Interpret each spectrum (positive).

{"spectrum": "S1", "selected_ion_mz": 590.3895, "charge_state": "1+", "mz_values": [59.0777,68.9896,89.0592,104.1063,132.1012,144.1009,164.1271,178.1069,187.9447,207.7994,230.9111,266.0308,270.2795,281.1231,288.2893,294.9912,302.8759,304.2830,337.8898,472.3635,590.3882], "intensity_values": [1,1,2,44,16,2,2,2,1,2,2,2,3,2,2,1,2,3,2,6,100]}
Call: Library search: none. No confident formula. Fragments with one fitting formula: 132.1012 C6H14NO2+, 104.1063 C5H14NO+. Possible markers: 104.1063 (choline). Observed at 9.4 min.

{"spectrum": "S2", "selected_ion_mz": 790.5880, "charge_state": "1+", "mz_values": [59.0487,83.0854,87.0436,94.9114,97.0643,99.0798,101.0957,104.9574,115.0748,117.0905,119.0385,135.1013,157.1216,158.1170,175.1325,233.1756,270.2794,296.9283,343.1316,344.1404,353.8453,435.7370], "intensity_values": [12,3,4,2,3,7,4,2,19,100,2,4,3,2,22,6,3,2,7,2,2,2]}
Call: Likely CC(O)COC(C)COC(C)COC(C)COC(C)COC(C)COC(C)COC(C)COC(C)COC(C)COC(C)COC(C)COC(C)CO (C39H80O14, [M+NH4]+). Observed at 9.4 min.
Annotated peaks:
- 59.0487 = C3H7O+
- 99.0798 = C6H11O+
- 101.0957 = C6H13O+
- 115.0748 = C6H11O2+
- 117.0905 = C6H13O2+
- 175.1325 = C9H19O3+
Ranked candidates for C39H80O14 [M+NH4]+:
- 74% CC(O)COC(C)COC(C)COC(C)COC(C)COC(C)COC(C)COC(C)COC(C)COC(C)COC(C)COC(C)COC(C)CO
- 26% something else

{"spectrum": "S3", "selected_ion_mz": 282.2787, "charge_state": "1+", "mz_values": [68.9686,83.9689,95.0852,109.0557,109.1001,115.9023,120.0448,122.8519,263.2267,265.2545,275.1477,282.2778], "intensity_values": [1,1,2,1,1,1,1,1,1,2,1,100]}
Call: The ion is C18H36NO+. Observed at 9.4 min.

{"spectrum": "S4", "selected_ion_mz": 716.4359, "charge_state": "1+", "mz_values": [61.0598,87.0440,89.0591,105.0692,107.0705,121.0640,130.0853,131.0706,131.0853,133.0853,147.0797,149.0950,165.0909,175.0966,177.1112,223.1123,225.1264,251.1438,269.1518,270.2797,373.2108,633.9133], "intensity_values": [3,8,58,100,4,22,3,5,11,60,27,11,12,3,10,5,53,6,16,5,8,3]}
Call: Ion formula probably C40H62NO10+. Observed at 9.8 min.
Annotated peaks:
- 87.0440 = C4H7O2+
- 105.0692 = C8H9+
- 107.0705 = C4H11O3+
- 121.0640 = C8H9O+
- 131.0706 = C6H11O3+
- 131.0853 = C10H11+
- 147.0797 = C10H11O+
- 149.0950 = C10H13O+
- 165.0909 = C10H13O2+
- 225.1264 = C16H17O+
- 269.1518 = C18H21O2+

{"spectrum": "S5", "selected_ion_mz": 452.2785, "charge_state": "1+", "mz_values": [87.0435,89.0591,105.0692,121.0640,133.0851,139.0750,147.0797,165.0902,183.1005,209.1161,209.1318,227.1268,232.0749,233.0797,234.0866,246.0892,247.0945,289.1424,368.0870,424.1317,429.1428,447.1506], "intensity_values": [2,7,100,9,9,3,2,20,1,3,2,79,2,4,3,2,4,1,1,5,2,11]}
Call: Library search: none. Ranked ion formulas (unconfirmed): C28H38NO4+ 0.75. If C28H38NO4+: main product ions: 247.0945 C14H15O4+, 227.1268 C12H19O4+, 165.0902 C10H13O2+, 121.0640 C8H9O+, 105.0692 C8H9+. Observed at 9.8 min.

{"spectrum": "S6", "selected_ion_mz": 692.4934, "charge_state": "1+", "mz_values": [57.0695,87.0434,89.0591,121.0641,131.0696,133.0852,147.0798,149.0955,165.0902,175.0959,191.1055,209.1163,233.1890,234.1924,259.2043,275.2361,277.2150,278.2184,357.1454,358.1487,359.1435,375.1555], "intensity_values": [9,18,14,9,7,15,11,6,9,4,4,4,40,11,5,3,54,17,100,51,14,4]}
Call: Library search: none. No confident formula. Fragments with one fitting formula: 149.0955 C10H13O+, 131.0696 C6H11O3+, 121.0641 C8H9O+, 89.0591 C4H9O2+, 87.0434 C4H7O2+, 57.0695 C4H9+. Observed at 10.0 min.

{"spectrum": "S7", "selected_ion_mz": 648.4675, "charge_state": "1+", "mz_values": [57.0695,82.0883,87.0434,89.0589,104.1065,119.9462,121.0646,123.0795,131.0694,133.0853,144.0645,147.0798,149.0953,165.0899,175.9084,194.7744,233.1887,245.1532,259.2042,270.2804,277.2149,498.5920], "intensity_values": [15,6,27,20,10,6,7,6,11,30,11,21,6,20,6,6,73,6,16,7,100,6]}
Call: Likely formula C34H62O10 ([M+NH4]+, ion C34H66NO10+). A better scan would help confirm this. Observed at 10.1 min.
Annotated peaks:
- 57.0695 = C4H9+
- 87.0434 = C4H7O2+
- 121.0646 = C8H9O+
- 123.0795 = C8H11O+
- 131.0694 = C6H11O3+
- 147.0798 = C10H11O+
- 149.0953 = C10H13O+
- 165.0899 = C10H13O2+
- 233.1887 = C16H25O+
- 245.1532 = C16H21O2+
- 259.2042 = C18H27O+
- 277.2149 = C18H29O2+
Ranked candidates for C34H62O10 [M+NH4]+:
- 15% CCOCCOCCOCCOCCOCCOCCOCCOCCOCCOc1ccc(C(C)(C)CC(C)(C)C)cc1 (in silico)
- 85% something else

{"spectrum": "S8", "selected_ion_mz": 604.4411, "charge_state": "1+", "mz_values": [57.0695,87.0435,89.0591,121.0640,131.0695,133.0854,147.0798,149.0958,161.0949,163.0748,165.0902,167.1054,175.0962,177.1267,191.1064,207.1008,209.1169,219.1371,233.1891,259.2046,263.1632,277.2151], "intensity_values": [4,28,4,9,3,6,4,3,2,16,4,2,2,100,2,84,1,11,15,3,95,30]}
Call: Likely formula C32H58O9 ([M+NH4]+, ion C32H62NO9+). Observed at 10.1 min.
Annotated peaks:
- 87.0435 = C4H7O2+
- 121.0640 = C8H9O+
- 147.0798 = C10H11O+
- 163.0748 = C10H11O2+
- 165.0902 = C10H13O2+
- 177.1267 = C12H17O+
- 207.1008 = C12H15O3+
- 219.1371 = C14H19O2+
- 233.1891 = C16H25O+
- 263.1632 = C16H23O3+
- 277.2151 = C18H29O2+

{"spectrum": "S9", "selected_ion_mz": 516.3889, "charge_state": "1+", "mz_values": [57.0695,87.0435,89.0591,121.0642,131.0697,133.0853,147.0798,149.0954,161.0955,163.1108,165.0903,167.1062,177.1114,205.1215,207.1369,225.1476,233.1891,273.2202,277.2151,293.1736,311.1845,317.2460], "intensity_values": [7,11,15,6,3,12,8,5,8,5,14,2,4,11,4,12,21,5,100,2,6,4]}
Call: Likely formula C28H50O7 ([M+NH4]+, ion C28H54NO7+). Observed at 10.1 min.
Annotated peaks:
- 57.0695 = C4H9+
- 87.0435 = C4H7O2+
- 121.0642 = C8H9O+
- 147.0798 = C10H11O+
- 149.0954 = C10H13O+
- 161.0955 = C11H13O+
- 163.1108 = C11H15O+
- 165.0903 = C10H13O2+
- 205.1215 = C13H17O2+
- 225.1476 = C13H21O3+
- 233.1891 = C16H25O+
- 273.2202 = C19H29O+
- 277.2151 = C18H29O2+
Ranked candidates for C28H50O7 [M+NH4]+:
- 7% CCOCCOCCOCCOCCOCCOCCOc1ccc(C(C)(C)CC(C)(C)C)cc1 (in silico)
- 4% CCCCCCCCCCc1ccc(OCCOCCOCCOCCOCCOCCO)cc1
- 89% something else

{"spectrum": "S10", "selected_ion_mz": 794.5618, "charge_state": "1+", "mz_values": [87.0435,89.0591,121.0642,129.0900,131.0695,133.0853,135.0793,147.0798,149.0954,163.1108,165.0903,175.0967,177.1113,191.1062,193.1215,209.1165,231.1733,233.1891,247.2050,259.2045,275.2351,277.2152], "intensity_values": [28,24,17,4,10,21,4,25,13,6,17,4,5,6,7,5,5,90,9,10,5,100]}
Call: Likely formula C41H76O13 ([M+NH4]+, ion C41H80NO13+). Observed at 10.1 min.
Annotated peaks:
- 87.0435 = C4H7O2+
- 89.0591 = C4H9O2+
- 121.0642 = C8H9O+
- 131.0695 = C6H11O3+
- 135.0793 = C9H11O+
- 147.0798 = C10H11O+
- 149.0954 = C10H13O+
- 163.1108 = C11H15O+
- 165.0903 = C10H13O2+
- 177.1113 = C8H17O4+
- 191.1062 = C12H15O2+
- 193.1215 = C12H17O2+
- 209.1165 = C12H17O3+
- 231.1733 = C16H23O+
- 233.1891 = C16H25O+
- 247.2050 = C17H27O+
- 259.2045 = C18H27O+
- 275.2351 = C19H31O+
- 277.2152 = C18H29O2+

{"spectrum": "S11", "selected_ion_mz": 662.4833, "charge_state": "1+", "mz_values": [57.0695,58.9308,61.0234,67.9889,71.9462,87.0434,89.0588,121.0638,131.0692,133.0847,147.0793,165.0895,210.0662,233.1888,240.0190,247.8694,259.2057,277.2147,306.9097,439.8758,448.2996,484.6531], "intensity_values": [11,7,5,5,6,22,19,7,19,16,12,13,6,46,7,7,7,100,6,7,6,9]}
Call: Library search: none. Ranked ion formulas (unconfirmed): C35H68NO10+ 0.69. If C35H68NO10+: assigned ions: 277.2147 C18H29O2+, 233.1888 C16H25O+, 165.0895 C10H13O2+, 147.0793 C10H11O+, 131.0692 C6H11O3+, 121.0638 C8H9O+, 87.0434 C4H7O2+, 57.0695 C4H9+. Observed at 10.2 min.

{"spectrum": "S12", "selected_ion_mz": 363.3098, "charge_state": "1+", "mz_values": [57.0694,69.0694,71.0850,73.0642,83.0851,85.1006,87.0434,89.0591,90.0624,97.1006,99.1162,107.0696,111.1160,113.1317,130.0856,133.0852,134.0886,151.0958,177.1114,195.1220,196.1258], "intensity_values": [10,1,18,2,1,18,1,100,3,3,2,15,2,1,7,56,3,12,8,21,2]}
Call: [M+H]+ of C20H42O5; probably 3,6,9,12-Tetraoxatetracosan-1-ol, CCCCCCCCCCCCOCCOCCOCCOCCO or a near isomer. Class: Organooxygen compounds. Observed at 10.3 min.
Annotated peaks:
- 57.0694 = C4H9+
- 71.0850 = C5H11+
- 85.1006 = C6H13+
- 107.0696 = C4H11O3+
- 151.0958 = C6H15O4+
- 195.1220 = C8H19O5+
Ranked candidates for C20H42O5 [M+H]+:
- 72% 3,6,9,12-Tetraoxatetracosan-1-ol, CCCCCCCCCCCCOCCOCCOCCOCCO
- 28% something else

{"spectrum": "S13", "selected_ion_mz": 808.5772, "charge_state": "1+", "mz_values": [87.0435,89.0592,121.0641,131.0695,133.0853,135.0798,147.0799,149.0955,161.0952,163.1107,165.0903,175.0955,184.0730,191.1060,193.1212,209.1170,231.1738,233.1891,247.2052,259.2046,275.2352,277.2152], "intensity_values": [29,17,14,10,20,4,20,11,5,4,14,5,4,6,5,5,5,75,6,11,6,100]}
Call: Likely formula C42H78O13 ([M+NH4]+, ion C42H82NO13+). Observed at 10.3 min.
Annotated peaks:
- 87.0435 = C4H7O2+
- 89.0592 = C4H9O2+
- 121.0641 = C8H9O+
- 131.0695 = C6H11O3+
- 147.0799 = C10H11O+
- 149.0955 = C10H13O+
- 161.0952 = C11H13O+
- 163.1107 = C11H15O+
- 165.0903 = C10H13O2+
- 175.0955 = C8H15O4+
- 191.1060 = C12H15O2+
- 193.1212 = C12H17O2+
- 209.1170 = C12H17O3+
- 231.1738 = C16H23O+
- 233.1891 = C16H25O+
- 247.2052 = C17H27O+
- 259.2046 = C18H27O+
- 275.2352 = C19H31O+
- 277.2152 = C18H29O2+
Ranked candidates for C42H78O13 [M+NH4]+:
- 7% CCCCCCCCc1ccc(OCCOCCOCCOCCOCCOCCOCCOCCOCCOCCOCCOCCOCCCC)cc1
- 3% CC(C)CCCCC(CC(C)C)c1ccc(OCCOCCOCCOCCOCCOCCOCCOCCOCCOCCOCCOCCO)cc1
- 90% something else

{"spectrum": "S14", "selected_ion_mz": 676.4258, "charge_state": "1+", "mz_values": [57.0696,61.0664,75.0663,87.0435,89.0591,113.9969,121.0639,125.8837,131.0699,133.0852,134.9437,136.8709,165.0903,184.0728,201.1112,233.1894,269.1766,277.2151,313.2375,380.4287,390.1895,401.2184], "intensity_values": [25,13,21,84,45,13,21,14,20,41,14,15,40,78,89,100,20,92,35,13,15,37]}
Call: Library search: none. No confident formula. Fragments with one fitting formula: 165.0903 C10H13O2+, 131.0699 C6H11O3+, 121.0639 C8H9O+, 89.0591 C4H9O2+, 87.0435 C4H7O2+, 57.0696 C4H9+. Possible markers: 89.0591 (polyethylene glycol unit). Observed at 10.3 min.

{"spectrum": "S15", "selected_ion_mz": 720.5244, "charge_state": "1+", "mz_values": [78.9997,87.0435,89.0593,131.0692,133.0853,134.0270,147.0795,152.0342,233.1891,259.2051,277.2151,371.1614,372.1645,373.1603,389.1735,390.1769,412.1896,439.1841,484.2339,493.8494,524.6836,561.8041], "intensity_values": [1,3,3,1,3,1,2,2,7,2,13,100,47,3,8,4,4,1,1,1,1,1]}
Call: Ion formula probably C38H74NO11+. A better scan would help confirm this. Observed at 10.4 min.

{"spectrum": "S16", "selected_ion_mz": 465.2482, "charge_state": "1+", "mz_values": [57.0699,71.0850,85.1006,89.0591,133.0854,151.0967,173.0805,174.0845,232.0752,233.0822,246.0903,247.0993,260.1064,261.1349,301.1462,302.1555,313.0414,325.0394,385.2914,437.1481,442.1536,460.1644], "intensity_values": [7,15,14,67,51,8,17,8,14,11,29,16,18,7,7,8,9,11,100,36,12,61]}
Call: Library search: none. No confident formula. Precursor loses SO3 to 385.2914. Fragments with one fitting formula: 151.0967 C7H11N4+, 89.0591 C4H9O2+, 85.1006 C6H13+, 71.0850 C5H11+, 57.0699 C4H9+. Possible markers: 89.0591 (polyethylene glycol unit). Observed at 10.4 min.

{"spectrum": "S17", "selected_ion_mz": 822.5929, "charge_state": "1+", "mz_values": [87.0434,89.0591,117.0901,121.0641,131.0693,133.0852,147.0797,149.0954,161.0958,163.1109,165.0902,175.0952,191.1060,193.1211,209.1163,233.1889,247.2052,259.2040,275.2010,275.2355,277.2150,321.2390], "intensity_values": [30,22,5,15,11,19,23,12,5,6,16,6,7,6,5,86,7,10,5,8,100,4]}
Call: Likely formula C43H80O13 ([M+NH4]+, ion C43H84NO13+). Observed at 10.5 min.
Annotated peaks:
- 87.0434 = C4H7O2+
- 89.0591 = C4H9O2+
- 117.0901 = C6H13O2+
- 121.0641 = C8H9O+
- 131.0693 = C6H11O3+
- 147.0797 = C10H11O+
- 149.0954 = C10H13O+
- 161.0958 = C11H13O+
- 163.1109 = C11H15O+
- 165.0902 = C10H13O2+
- 175.0952 = C8H15O4+
- 191.1060 = C12H15O2+
- 193.1211 = C12H17O2+
- 209.1163 = C12H17O3+
- 233.1889 = C16H25O+
- 247.2052 = C17H27O+
- 259.2040 = C18H27O+
- 275.2355 = C19H31O+
- 277.2150 = C18H29O2+

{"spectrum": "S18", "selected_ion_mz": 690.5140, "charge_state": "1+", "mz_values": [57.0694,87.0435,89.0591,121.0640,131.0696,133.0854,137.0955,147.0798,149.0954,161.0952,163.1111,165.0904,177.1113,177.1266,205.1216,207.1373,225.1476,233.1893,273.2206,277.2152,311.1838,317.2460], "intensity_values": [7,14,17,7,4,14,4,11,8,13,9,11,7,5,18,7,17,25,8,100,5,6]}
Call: Likely formula C37H68O10 ([M+NH4]+, ion C37H72NO10+). Observed at 10.6 min.
Annotated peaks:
- 57.0694 = C4H9+
- 87.0435 = C4H7O2+
- 121.0640 = C8H9O+
- 131.0696 = C6H11O3+
- 147.0798 = C10H11O+
- 149.0954 = C10H13O+
- 161.0952 = C11H13O+
- 163.1111 = C11H15O+
- 165.0904 = C10H13O2+
- 177.1266 = C12H17O+
- 205.1216 = C13H17O2+
- 207.1373 = C13H19O2+
- 225.1476 = C13H21O3+
- 233.1893 = C16H25O+
- 273.2206 = C19H29O+
- 277.2152 = C18H29O2+
- 311.1838 = C17H27O5+
- 317.2460 = C21H33O2+

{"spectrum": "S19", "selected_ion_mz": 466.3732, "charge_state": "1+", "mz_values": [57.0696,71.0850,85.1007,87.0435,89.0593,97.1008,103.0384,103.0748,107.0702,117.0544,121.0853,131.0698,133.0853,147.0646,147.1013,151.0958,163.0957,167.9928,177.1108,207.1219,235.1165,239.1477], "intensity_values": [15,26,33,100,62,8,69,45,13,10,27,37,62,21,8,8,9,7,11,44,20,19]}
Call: Ion formula probably C24H52NO7+. Observed at 10.7 min.
Annotated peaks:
- 57.0696 = C4H9+
- 71.0850 = C5H11+
- 85.1007 = C6H13+
- 87.0435 = C4H7O2+
- 97.1008 = C7H13+
- 103.0384 = C4H7O3+
- 103.0748 = C5H11O2+
- 107.0702 = C4H11O3+
- 117.0544 = C5H9O3+
- 121.0853 = C5H13O3+
- 131.0698 = C6H11O3+
- 147.0646 = C6H11O4+
- 147.1013 = C7H15O3+
- 151.0958 = C6H15O4+
- 163.0957 = C7H15O4+
- 207.1219 = C9H19O5+
- 235.1165 = C10H19O6+
- 239.1477 = C10H23O6+
Ranked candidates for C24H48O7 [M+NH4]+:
- 31% CCCCCCCCCCCCCCOCCOCCOCCOCCOCC(=O)O
- 69% something else

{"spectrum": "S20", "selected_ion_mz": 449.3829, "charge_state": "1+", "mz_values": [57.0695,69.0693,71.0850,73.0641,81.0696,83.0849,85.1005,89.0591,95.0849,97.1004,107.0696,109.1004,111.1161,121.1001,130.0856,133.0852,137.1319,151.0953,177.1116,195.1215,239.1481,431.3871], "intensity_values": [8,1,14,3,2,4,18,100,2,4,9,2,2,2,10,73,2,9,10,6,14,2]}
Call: Tentatively CCCCCCCCCCCCCCCOCCOCCOCCOCCOCCO or a related isomer (C25H52O6, [M+H]+). Observed at 11.1 min.
Annotated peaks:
- 57.0695 = C4H9+
- 71.0850 = C5H11+
- 83.0849 = C6H11+
- 85.1005 = C6H13+
- 107.0696 = C4H11O3+
- 151.0953 = C6H15O4+
- 195.1215 = C8H19O5+
- 239.1481 = C10H23O6+
Ranked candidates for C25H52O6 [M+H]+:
- 62% CCCCCCCCCCCCCCCOCCOCCOCCOCCOCCO
- 38% something else

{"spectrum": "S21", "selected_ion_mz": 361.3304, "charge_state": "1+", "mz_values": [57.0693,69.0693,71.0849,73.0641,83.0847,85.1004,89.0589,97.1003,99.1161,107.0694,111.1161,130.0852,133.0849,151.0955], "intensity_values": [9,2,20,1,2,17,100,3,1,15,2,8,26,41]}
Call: Tentatively 2-[2-(2-pentadecoxyethoxy)ethoxy]ethanol, CCCCCCCCCCCCCCCOCCOCCOCCO or a related isomer (C21H44O4, [M+H]+). Observed at 11.1 min.
Annotated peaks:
- 57.0693 = C4H9+
- 71.0849 = C5H11+
- 85.1004 = C6H13+
- 107.0694 = C4H11O3+
- 151.0955 = C6H15O4+
Ranked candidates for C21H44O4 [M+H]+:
- 67% 2-[2-(2-pentadecoxyethoxy)ethoxy]ethanol, CCCCCCCCCCCCCCCOCCOCCOCCO
- 33% something else

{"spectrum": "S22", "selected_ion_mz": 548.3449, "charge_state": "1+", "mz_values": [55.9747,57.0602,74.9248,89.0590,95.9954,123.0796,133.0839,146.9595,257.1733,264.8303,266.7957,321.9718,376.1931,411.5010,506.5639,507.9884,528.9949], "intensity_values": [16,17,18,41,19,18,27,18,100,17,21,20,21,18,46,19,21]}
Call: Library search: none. No confident formula. Fragments with one fitting formula: 123.0796 C8H11O+, 89.0590 C4H9O2+. Possible markers: 89.0590 (polyethylene glycol unit). Observed at 11.1 min.

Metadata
MS platform: LTQ Orbitrap Elite
Run type: blank
Method: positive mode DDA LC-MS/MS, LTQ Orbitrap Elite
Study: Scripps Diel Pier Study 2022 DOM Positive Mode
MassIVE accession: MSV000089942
